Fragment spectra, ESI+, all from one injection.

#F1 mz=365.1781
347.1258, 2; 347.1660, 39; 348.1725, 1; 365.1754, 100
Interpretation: Precursor loses H2O to 347.1660. Tentative formulas, best first: C21H22FN4O+ 0.62; C14H30NaO9+ 0.27; C20H29O4S+ 0.10. The first would be C21H21FN4O as [M+H]+. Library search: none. Eluted at 162 s.

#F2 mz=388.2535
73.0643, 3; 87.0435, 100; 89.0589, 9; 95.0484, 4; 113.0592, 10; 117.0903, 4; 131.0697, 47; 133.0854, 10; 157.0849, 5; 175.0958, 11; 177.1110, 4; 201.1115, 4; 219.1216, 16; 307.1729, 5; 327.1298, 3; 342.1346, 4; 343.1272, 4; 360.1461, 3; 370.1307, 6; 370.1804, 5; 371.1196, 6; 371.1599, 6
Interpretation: [M+NH4]+ of C16H34O9; a weak lead is Octaethylene glycol, OCCOCCOCCOCCOCCOCCOCCOCCO or something close to it. Class: Organooxygen compounds. Confidence 0.64. Eluted at 163 s.
Fragment ions: m/z 307.1729 C14H27O7+ (C2H11NO2 lost) | m/z 201.1115 C10H17O4+ | m/z 175.0958 C8H15O4+ | m/z 157.0849 C8H13O3+ | m/z 133.0854 C6H13O3+ | m/z 131.0697 C6H11O3+ | m/z 113.0592 C6H9O2+ | m/z 89.0589 C4H9O2+ | m/z 87.0435 C4H7O2+
Possible structures for C16H34O9 [M+NH4]+ (probability): Octaethylene glycol, OCCOCCOCCOCCOCCOCCOCCOCCO, p=44% | something else, p=56%

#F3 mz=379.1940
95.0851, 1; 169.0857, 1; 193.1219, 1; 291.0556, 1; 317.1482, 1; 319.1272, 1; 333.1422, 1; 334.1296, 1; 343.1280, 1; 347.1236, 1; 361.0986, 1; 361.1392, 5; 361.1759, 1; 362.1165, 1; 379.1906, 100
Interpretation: Ion formula C15H32NaO9+; adduct and structure open. This ion alone may not settle the call. Eluted at 163 s.

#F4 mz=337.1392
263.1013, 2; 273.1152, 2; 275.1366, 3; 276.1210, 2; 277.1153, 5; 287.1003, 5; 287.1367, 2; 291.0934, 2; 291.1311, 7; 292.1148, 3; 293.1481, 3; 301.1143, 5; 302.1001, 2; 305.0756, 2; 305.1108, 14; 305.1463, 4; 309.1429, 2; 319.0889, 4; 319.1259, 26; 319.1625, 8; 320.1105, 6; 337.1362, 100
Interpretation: Ion formula probably C16H21N2O6+. Eluted at 167 s.

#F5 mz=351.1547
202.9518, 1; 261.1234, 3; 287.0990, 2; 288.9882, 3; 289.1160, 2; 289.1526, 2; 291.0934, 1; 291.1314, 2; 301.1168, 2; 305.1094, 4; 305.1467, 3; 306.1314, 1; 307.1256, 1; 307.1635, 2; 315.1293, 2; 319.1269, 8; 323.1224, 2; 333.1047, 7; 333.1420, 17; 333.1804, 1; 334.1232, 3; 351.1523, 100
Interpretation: Ion formula probably C17H23N2O6+. Confidence 0.75. Eluted at 168 s.
Fragment ions: m/z 351.1523 C17H23N2O6+ precursor | m/z 333.1420 C17H21N2O5+ (H2O lost) | m/z 323.1224 C15H19N2O6+ (C2H4 lost) | m/z 319.1269 C16H19N2O5+ (CH4O lost) | m/z 307.1635 C16H23N2O4+ (CO2 lost) | m/z 306.1314 C16H20NO5+ (CH3NO lost) | m/z 301.1168 C16H17N2O4+ (CH6O2 lost) | m/z 289.1526 C16H21N2O3+ (CH2O3 lost) | m/z 289.1160 C15H17N2O4+ (C2H6O2 lost)

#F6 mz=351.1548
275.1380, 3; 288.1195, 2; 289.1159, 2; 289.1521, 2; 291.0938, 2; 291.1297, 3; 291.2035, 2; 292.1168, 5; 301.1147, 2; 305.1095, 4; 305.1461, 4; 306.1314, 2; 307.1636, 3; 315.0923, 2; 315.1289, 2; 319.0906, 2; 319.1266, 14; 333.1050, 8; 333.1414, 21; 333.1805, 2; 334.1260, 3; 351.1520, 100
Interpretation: Ion formula probably C17H23N2O6+. Eluted at 171 s.

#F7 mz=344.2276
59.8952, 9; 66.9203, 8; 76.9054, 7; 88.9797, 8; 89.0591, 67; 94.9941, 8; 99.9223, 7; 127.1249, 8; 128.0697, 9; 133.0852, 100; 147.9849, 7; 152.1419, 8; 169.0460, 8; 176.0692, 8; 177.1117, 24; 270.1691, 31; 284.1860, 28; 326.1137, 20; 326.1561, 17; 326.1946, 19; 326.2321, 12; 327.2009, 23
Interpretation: Likely heptaethylene glycol, OCCOCCOCCOCCOCCOCCOCCO (C14H30O8, [M+NH4]+). Confidence 0.77. Eluted at 177 s.
Fragment ions: m/z 177.1117 C8H17O4+ (*CCOCCOCCOCCO) | m/z 152.1419 C10H18N+ | m/z 133.0852 C6H13O3+ (*CCOCCOCCO) | m/z 89.0591 C4H9O2+ (*CCOCCO)
Possible structures for C14H30O8 [M+NH4]+ (probability): heptaethylene glycol, OCCOCCOCCOCCOCCOCCOCCO, p=77% | something else, p=23%

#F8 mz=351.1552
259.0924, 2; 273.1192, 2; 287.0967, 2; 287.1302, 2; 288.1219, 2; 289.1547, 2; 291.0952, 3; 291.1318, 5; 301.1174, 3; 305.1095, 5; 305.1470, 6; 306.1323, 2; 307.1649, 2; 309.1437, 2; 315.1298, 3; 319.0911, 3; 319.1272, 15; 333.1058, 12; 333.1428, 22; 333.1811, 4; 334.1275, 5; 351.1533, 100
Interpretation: Ion formula probably C17H23N2O6+. Confidence 0.75. Eluted at 184 s.
Fragment ions: m/z 351.1533 C17H23N2O6+ precursor | m/z 334.1275 C17H20NO6+ (NH3 lost) | m/z 333.1428 C17H21N2O5+ (H2O lost) | m/z 319.1272 C16H19N2O5+ (CH4O lost) | m/z 309.1437 C15H21N2O5+ (C2H2O lost) | m/z 306.1323 C16H20NO5+ (CH3NO lost) | m/z 301.1174 C16H17N2O4+ (CH6O2 lost) | m/z 291.1318 C15H19N2O4+ (C2H4O2 lost) | m/z 291.0952 C14H15N2O5+ (C3H8O lost) | m/z 288.1219 C16H18NO4+ (CH5NO2 lost)

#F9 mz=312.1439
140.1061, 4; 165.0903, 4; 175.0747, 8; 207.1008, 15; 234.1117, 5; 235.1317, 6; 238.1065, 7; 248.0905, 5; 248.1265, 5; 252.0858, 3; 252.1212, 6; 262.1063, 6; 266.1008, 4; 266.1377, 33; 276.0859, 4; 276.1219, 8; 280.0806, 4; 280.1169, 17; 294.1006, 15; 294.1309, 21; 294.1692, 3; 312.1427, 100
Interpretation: C15H22NO6+; most likely C15H21NO6 as [M+H]+. No structure assigned. Confidence 0.89. Eluted at 188 s.
Fragment ions: m/z 312.1427 C15H22NO6+ precursor | m/z 280.1169 C14H18NO5+ (CH4O lost) | m/z 276.1219 C15H18NO4+ (2 H2O lost) | m/z 266.1377 C14H20NO4+ (CH2O2 lost) | m/z 266.1008 C13H16NO5+ (C2H6O lost) | m/z 262.1063 C14H16NO4+ (CH6O2 lost) | m/z 252.1212 C13H18NO4+ (C2H4O2 lost) | m/z 252.0858 C12H14NO5+ (C3H8O lost) | m/z 248.1265 C14H18NO3+ (CH2O2 + H2O lost) | m/z 248.0905 C13H14NO4+ (C2H8O2 lost) | m/z 238.1065 C12H16NO4+ (C3H6O2 lost) | m/z 235.1317 C14H19O3+ (CH3NO3 lost) | m/z 234.1117 C13H16NO3+ (C2H6O3 lost) | m/z 207.1008 C12H15O3+ | m/z 175.0747 C11H11O2+ | m/z 165.0903 C10H13O2+ | m/z 140.1061 C8H14NO+
Possible structures for C15H21NO6 [M+H]+ (probability): Domoic acid, CC(=CC=CC(C)C(=O)O)C1CNC(C(=O)O)C1CC(=O)O, p=22% | something else, p=78%

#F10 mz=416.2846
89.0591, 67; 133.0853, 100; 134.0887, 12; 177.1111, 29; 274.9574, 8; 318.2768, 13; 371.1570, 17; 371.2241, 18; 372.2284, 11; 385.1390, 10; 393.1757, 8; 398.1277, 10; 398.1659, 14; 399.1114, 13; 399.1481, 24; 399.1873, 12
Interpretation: Ion formula probably C18H42NO9+. Confidence 0.70. Eluted at 195 s.
Fragment ions: m/z 177.1111 C8H17O4+ | m/z 133.0853 C6H13O3+ | m/z 89.0591 C4H9O2+
Possible structures for C18H38O9 [M+NH4]+ (probability): 3,6,9,12,15,18,21,24-octaoxahexacosan-1-ol, CCOCCOCCOCCOCCOCCOCCOCCOCCO, p=30% | something else, p=70%

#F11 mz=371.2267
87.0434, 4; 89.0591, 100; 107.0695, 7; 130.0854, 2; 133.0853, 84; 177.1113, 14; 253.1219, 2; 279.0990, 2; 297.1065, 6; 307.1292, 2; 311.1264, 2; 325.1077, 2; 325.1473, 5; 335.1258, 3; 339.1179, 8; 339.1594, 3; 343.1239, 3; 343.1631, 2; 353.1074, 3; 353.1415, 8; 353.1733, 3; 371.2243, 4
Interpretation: [M+H]+ of C16H34O9; best candidate, uncertain: Octaethylene glycol, OCCOCCOCCOCCOCCOCCOCCOCCO. A better scan would help confirm this. Confidence 0.62. Eluted at 195 s.
Fragment ions: m/z 371.2243 C16H35O9+ precursor | m/z 177.1113 C8H17O4+ | m/z 133.0853 C6H13O3+ | m/z 107.0695 C4H11O3+ | m/z 89.0591 C4H9O2+ | m/z 87.0434 C4H7O2+
Possible structures for C16H34O9 [M+H]+ (probability): Octaethylene glycol, OCCOCCOCCOCCOCCOCCOCCOCCO, p=62% | something else, p=38%

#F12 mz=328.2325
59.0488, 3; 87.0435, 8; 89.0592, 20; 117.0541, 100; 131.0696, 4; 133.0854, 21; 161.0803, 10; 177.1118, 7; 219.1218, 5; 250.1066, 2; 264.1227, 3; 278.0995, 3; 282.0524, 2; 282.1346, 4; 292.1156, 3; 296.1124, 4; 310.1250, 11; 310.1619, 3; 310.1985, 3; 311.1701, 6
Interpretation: Ion formula probably C14H34NO7+. Confidence 0.54. Eluted at 201 s.
Fragment ions: m/z 177.1118 C8H17O4+ | m/z 161.0803 C7H13O4+ | m/z 133.0854 C6H13O3+ | m/z 131.0696 C6H11O3+ | m/z 117.0541 C5H9O3+ | m/z 89.0592 C4H9O2+ | m/z 87.0435 C4H7O2+

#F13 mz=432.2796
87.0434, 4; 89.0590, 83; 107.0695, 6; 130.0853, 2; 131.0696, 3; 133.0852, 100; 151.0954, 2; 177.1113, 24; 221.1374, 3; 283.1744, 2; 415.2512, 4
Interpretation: Likely Nonaethylene glycol, OCCOCCOCCOCCOCCOCCOCCOCCOCCO (C18H38O10, [M+NH4]+). Class: Organooxygen compounds. Confidence 0.88. Eluted at 207 s.
Fragment ions: m/z 177.1113 C8H17O4+ (*CCOCCOCCOCCO) | m/z 133.0852 C6H13O3+ (*CCOCCOCCO) | m/z 107.0695 C4H11O3+ (*OCCOCCO) | m/z 89.0590 C4H9O2+ (*CCOCCO) | m/z 87.0434 C4H7O2+
Possible structures for C18H38O10 [M+NH4]+ (probability): Nonaethylene glycol, OCCOCCOCCOCCOCCOCCOCCOCCOCCO, p=88% | something else, p=12%

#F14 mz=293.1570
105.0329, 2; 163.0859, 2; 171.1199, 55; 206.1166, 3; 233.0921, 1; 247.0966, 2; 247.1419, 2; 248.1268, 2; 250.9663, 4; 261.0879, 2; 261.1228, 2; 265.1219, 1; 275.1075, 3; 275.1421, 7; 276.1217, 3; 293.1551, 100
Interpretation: Tentative formulas, best first: C17H25O2S+ 0.09. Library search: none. Eluted at 208 s.

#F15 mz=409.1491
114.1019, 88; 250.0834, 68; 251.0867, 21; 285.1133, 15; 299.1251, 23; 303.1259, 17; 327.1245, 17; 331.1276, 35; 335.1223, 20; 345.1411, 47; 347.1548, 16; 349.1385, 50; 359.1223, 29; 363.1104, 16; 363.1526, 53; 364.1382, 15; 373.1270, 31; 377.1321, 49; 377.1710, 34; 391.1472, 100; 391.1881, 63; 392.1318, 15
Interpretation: Precursor loses 2 H2O to 373.1270. Low-mass fragments fit 114.1019 C5H12N3+. Formula: undetermined. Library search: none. Eluted at 215 s.

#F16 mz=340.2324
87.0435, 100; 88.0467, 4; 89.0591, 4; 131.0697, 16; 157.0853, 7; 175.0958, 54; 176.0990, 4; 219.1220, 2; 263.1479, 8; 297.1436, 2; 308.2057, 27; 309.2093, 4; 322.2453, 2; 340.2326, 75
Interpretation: Ion formula probably C15H34NO7+. A better scan would help confirm this. Confidence 0.75. Eluted at 215 s.
Fragment ions: m/z 340.2326 C15H34NO7+ precursor | m/z 308.2057 C14H30NO6+ (CH4O lost) | m/z 263.1479 C12H23O6+ (C3H11NO lost) | m/z 175.0958 C8H15O4+ | m/z 157.0853 C8H13O3+ | m/z 131.0697 C6H11O3+ | m/z 89.0591 C4H9O2+ | m/z 87.0435 C4H7O2+

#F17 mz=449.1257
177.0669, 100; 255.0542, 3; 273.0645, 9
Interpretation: Tentative formulas, best first: C25H22ClN2O4+ 0.30. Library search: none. Eluted at 229 s.

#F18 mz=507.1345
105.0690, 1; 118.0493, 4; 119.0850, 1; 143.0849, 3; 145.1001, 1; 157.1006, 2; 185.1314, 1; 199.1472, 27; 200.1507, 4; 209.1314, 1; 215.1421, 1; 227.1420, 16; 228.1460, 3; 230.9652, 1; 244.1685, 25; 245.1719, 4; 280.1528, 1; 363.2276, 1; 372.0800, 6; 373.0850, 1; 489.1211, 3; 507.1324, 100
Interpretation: Precursor loses H2O to 489.1211. Low-mass fragments fit 157.1006 C12H13+, 143.0849 C11H11+, 118.0493 C4H8NO3+. Tentative formulas, best first: C24H28ClN2O6S+ 0.08. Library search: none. Eluted at 240 s.

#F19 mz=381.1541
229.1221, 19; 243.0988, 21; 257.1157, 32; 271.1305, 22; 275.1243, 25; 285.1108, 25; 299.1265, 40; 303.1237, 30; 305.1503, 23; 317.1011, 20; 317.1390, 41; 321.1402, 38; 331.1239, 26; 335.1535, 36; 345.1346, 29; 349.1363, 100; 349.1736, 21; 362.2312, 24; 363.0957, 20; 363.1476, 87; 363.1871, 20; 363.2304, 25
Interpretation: Formula: undetermined. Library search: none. Eluted at 256 s.

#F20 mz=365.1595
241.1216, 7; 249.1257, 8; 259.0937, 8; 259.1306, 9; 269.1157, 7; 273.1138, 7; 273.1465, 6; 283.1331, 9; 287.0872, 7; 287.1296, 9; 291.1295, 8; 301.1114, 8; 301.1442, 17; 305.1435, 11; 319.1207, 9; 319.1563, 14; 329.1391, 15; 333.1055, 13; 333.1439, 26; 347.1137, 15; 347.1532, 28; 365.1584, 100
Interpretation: Ion formula C19H25O7+; adduct and structure open. A better scan would help confirm this. Eluted at 262 s.

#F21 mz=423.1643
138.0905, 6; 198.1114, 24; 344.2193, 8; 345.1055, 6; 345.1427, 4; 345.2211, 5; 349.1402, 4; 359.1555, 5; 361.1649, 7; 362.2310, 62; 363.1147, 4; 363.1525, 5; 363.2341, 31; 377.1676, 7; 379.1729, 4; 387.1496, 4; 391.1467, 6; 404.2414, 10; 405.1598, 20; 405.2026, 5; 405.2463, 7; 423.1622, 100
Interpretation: Ion formula C21H27O9+; adduct and structure open. A better scan would help confirm this. Eluted at 265 s.

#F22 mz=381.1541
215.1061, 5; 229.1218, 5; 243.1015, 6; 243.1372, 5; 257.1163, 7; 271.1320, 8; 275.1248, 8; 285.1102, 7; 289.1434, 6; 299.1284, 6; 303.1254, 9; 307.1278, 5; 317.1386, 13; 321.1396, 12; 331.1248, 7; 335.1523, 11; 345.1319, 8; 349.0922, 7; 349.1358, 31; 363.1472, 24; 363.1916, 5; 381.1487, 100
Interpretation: Precursor loses 2 H2O to 345.1319. Formula: undetermined. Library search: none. Eluted at 268 s.

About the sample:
Source given for the study: environmental samples
Acquired on: LTQ Orbitrap Elite
Sample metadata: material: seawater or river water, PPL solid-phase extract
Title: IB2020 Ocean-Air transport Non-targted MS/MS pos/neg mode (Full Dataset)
